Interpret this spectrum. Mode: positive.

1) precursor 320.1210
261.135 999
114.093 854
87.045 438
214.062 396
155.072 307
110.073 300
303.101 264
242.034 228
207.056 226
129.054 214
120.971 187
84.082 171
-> By mass alone: 114.093 C6H12NO+, 87.045 C4H7O2+, 84.082 C5H10N+. Often a marker: 84.082 (lysine or pipecolate immonium); isomers are possible. RT 95 s.

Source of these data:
Source: Homo sapiens
Mass spectrometer: Q Exactive
Preparation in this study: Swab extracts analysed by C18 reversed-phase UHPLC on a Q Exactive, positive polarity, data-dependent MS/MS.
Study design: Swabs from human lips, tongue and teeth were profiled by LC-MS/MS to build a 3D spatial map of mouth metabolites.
Material: mouth swab
Method: C18 RP-UHPLC, Q Exactive, positive mode
Project: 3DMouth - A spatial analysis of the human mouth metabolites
